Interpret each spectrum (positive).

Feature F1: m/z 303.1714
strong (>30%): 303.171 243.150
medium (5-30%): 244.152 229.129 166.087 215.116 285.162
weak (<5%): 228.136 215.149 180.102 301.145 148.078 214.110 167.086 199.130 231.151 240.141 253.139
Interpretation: Best ion formula, uncertain: C17H23N2O3+. Retention 249 s.

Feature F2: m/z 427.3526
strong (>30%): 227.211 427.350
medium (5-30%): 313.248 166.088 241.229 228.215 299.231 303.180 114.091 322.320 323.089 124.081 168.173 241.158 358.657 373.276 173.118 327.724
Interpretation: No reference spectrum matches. Candidate ion formulas, none certain: C24H47N2O4+ (30% of fragment height). By mass alone: 173.118 C9H17O3+. Retention 252 s.

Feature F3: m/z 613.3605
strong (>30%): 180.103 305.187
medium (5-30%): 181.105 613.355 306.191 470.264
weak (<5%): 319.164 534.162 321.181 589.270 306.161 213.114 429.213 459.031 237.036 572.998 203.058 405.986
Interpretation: Best ion formula, uncertain: C33H49N4O7+. Retention 242 s.

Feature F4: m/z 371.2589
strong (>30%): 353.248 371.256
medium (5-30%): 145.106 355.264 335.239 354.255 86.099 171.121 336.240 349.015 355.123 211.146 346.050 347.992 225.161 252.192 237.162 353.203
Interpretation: Ion formula C24H35O3+; adduct and structure open. Retention 231 s.

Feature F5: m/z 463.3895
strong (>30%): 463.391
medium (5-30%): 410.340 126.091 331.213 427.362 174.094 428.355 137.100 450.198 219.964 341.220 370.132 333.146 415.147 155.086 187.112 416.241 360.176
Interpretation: Best ion formula, uncertain: C28H51N2O3+. A better scan would help confirm this. Retention 252 s.

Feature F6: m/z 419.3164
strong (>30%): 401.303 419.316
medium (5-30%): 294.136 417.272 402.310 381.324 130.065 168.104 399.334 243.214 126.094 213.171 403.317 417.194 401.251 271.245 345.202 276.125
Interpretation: Best ion formula, uncertain: C26H43O4+. Much of the strong signal is not assigned to this ion. Retention 244 s.

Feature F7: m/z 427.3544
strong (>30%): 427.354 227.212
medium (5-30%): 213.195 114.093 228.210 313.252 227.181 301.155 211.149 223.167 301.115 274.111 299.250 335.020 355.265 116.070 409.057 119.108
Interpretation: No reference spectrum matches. Candidate ion formulas, none certain: C24H47N2O4+ (42% of fragment height). By mass alone: 119.108 C6H15O2+. Retention 250 s.

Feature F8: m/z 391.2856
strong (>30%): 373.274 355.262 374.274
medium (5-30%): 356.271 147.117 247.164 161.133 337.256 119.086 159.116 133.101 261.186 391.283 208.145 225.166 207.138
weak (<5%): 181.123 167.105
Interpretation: Tentatively cholic acid, CC(CCC(=O)O)C1CCC2C3C(O)CC4CC(O)CCC4(C)C3CC(O)C12C or a related isomer (C24H40O5, [M+H-H2O]+). Likely class: Steroids and steroid derivatives. Retention 242 s.
Structure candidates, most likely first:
- 3beta-Hydroxy-11-oxo-5beta-cholan-24-oic Acid, CC(CCC(=O)O)C1CCC2C3CCC4CC(O)CCC4(C)C3C(=O)CC12C as [M+H]+ 0.06
- cholic acid, CC(CCC(=O)O)C1CCC2C3C(O)CC4CC(O)CCC4(C)C3CC(O)C12C as [M+H-H2O]+ 0.04
- 3a,7k-chenodeoxy-cholic-acid, CC(CCC(=O)O)C1CCC2C3C(=O)CC4CC(O)CCC4(C)C3CCC12C as [M+H]+ 0.04
- not listed 0.86

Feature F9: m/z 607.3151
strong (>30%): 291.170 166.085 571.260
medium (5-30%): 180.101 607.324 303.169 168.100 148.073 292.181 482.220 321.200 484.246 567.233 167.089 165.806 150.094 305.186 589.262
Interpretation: Best ion formula, uncertain: C33H43N4O7+. A better scan would help confirm this. Retention 245 s.

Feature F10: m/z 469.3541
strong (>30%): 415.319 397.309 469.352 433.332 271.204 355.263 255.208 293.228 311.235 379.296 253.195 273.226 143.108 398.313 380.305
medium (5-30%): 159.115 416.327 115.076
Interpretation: Ion formula C27H49O6+; adduct and structure open. A better scan would help confirm this. Retention 240 s.

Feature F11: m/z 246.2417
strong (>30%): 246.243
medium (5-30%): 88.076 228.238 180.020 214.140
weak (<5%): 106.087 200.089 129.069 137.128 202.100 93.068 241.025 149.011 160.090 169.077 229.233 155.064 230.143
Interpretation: Best ion formula, uncertain: C14H32NO2+. A better scan would help confirm this. Retention 238 s.

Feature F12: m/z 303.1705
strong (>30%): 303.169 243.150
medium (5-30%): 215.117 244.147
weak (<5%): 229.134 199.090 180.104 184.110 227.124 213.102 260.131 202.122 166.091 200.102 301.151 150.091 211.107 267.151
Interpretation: Main product ions: 243.150 C15H19N2O+, 229.134 C14H17N2O+, 215.117 C13H15N2O+. C17H23N2O3+; most likely C17H22N2O3 as [M+H]+. No structure assigned. Retention 250 s.

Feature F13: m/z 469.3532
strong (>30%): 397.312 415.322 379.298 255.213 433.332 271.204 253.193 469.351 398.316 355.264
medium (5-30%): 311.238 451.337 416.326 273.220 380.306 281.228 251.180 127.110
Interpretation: C27H49O6+; most likely C27H48O6 as [M+H]+. No structure assigned. Retention 239 s.

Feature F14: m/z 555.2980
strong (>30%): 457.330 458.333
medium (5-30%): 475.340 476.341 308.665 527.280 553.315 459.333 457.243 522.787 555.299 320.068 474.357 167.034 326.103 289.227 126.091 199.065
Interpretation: C27H48NaO8S+; most likely C27H48O8S as [M+Na]+. No structure assigned. Retention 245 s.

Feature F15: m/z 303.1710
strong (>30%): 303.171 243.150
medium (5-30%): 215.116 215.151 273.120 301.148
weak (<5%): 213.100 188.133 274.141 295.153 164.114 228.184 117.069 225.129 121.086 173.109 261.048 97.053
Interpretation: Peaks explained: 243.150 C15H19N2O+, 117.069 C9H9+. C17H23N2O3+; most likely C17H22N2O3 as [M+H]+. No structure assigned. Retention 251 s.

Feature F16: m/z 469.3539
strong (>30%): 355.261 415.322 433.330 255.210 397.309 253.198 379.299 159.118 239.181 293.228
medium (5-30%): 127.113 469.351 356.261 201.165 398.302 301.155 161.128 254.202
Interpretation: Fragment formulas: 433.330 C27H45O4+, 415.322 C27H43O3+, 397.309 C27H41O2+, 379.299 C27H39O+, 255.210 C19H27+, 239.181 C18H23+. Ion formula C27H49O6+; adduct and structure open. Retention 239 s.

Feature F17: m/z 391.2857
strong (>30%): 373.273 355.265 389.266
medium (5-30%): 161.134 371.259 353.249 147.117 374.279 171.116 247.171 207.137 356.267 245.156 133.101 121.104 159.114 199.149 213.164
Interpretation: Ion formula C24H39O4+; adduct and structure open. A better scan would help confirm this. Retention 243 s.

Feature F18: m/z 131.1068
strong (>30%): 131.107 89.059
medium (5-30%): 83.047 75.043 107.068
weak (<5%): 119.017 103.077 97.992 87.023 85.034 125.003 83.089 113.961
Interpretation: Best ion formula, uncertain: C7H15O2+. A better scan would help confirm this. Retention 234 s.

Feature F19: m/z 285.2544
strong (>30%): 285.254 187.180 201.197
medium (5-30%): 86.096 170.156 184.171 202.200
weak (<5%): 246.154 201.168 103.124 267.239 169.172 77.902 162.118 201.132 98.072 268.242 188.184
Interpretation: C16H33N2O2+; most likely C16H32N2O2 as [M+H]+. No structure assigned. A better scan would help confirm this. Retention 245 s.

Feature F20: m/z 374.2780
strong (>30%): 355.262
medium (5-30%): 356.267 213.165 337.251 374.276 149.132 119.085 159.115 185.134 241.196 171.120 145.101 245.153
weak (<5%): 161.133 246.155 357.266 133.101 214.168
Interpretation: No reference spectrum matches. No confident formula. By mass alone: 145.101 C11H13+, 119.085 C9H11+. Retention 237 s.

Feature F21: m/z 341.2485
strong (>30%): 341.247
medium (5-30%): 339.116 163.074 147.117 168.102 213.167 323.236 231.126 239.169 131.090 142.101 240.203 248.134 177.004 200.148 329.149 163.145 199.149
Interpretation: Best ion formula, uncertain: C23H33O2+. Retention 252 s.

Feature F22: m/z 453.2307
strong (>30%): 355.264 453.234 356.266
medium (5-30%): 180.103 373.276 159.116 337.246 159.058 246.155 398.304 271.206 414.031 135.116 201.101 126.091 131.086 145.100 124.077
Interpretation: Best ion formula, uncertain: C24H37O6S+. Likely class: Steroids and steroid derivatives. Retention 239 s.

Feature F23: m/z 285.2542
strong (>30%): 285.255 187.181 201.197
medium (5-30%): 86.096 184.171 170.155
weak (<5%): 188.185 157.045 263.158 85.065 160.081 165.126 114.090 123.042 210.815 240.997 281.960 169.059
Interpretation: Main product ions: 201.197 C11H25N2O+, 187.181 C10H23N2O+. C16H33N2O2+; most likely C16H32N2O2 as [M+H]+. No structure assigned. Retention 244 s.

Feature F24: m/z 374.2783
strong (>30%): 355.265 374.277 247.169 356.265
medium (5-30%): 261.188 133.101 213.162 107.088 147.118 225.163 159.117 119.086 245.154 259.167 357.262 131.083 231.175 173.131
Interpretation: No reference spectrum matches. No confident formula. By mass alone: 159.117 C12H15+, 133.101 C10H13+, 119.086 C9H11+. Retention 243 s.

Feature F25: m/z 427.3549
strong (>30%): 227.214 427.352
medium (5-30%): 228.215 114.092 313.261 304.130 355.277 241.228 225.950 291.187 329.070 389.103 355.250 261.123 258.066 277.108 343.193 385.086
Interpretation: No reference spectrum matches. No confident formula. By mass alone: 114.092 C6H12NO+. Retention 249 s.

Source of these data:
Organism or sample type: Homo sapiens
Mass spectrometer: impact
Time: day 2
Extract: ethanol-water (9:1)
Material: feces
Clinical group: healthy
Method: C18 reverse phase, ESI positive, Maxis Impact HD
Title: Malawi Legume Study
Tags: Stool, metabolomics
